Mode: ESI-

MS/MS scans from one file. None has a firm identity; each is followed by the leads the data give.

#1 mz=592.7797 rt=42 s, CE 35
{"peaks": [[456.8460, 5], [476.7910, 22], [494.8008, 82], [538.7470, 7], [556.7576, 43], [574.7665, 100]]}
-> Likely inorganic or metal-containing ion. Estimated probability 0.65.

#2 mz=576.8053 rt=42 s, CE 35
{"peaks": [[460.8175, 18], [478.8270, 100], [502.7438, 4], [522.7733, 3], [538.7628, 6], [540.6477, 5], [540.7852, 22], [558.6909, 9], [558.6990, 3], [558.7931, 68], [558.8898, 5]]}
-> Likely inorganic or metal-containing ion. Estimated probability 0.65.

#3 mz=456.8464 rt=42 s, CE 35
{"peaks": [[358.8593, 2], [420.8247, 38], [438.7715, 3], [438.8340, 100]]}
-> Likely inorganic or metal-containing ion. Estimated probability 0.65.

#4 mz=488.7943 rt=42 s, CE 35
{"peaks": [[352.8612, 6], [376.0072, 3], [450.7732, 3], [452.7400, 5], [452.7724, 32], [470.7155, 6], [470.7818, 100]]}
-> Likely inorganic or metal-containing ion. Estimated probability 0.65.

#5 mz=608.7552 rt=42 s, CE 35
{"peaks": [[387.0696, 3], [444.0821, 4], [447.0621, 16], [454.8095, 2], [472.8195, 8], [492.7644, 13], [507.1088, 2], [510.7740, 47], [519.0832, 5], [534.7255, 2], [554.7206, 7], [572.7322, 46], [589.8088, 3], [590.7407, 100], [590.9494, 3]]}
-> Likely inorganic or metal-containing ion. Estimated probability 0.65.

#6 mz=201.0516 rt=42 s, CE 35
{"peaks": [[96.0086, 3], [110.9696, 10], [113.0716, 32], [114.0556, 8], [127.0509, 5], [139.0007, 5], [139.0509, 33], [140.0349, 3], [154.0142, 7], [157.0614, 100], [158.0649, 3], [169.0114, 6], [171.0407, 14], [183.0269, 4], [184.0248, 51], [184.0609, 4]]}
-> C7H9N2O5-; most likely C7H10N2O5 as [M-H]-. No structure assigned. Estimated probability 0.83.
Fragment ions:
184.0248 = C7H6NO5- (NH3 lost)
171.0407 = C6H7N2O4- (CH2O lost)
157.0614 = C6H9N2O3- (CO2 lost)
154.0142 = C6H4NO4- (CH5NO lost)
139.0509 = C6H7N2O2- (CH2O3 lost)
127.0509 = C5H7N2O2- (C2H2O3 lost)
114.0556 = C5H8NO2- (C2HNO3 lost)
113.0716 = C5H9N2O- (C2O4 lost)

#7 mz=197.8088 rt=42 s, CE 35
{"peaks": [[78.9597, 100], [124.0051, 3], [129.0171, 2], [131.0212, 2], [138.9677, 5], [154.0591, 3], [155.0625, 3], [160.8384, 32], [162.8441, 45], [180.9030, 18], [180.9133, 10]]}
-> Likely inorganic or metal-containing ion. Estimated probability 0.80.

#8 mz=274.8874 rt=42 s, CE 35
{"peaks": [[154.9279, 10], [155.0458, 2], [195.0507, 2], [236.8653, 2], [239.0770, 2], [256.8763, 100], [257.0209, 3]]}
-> Likely inorganic or metal-containing ion. Estimated probability 0.65.

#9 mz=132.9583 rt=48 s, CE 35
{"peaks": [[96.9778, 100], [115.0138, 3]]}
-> Likely inorganic or metal-containing ion. Estimated probability 0.65.

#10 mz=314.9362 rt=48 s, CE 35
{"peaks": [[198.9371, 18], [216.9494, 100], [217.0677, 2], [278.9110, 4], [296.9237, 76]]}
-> Likely inorganic or metal-containing ion. Estimated probability 0.65.

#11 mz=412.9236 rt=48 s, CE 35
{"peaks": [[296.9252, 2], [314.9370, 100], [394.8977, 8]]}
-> Likely inorganic or metal-containing ion. Estimated probability 0.65.

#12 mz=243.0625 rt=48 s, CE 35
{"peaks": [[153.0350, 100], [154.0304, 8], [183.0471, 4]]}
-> Ion formula C9H11N2O6-; adduct and structure open. A better scan would help confirm this. Much of the strong signal is not assigned to this ion.

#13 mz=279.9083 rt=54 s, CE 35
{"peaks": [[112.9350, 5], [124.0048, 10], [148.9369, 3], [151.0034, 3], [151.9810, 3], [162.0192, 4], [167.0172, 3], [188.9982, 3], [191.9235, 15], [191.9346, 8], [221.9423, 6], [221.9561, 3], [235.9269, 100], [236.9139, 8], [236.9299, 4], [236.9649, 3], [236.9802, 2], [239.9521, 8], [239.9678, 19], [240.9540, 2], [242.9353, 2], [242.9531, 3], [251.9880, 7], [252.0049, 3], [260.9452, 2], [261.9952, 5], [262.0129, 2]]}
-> Likely inorganic or metal-containing ion. Estimated probability 0.65.

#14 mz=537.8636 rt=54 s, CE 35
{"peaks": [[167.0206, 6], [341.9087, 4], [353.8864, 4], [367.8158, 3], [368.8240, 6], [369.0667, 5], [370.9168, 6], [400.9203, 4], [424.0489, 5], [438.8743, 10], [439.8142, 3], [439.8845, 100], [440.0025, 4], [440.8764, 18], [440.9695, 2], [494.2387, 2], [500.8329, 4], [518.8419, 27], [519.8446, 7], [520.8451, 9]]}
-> Likely inorganic or metal-containing ion. Estimated probability 0.65.

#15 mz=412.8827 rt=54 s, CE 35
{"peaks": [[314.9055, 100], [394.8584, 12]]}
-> Likely inorganic or metal-containing ion. Estimated probability 0.65.

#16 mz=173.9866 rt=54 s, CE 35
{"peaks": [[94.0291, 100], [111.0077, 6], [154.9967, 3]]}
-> C5H4NO4S-; most likely C5H5NO4S as [M-H]-. No structure assigned. Estimated probability 0.71.
Fragment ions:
94.0291 = C5H4NO- (SO3 lost)
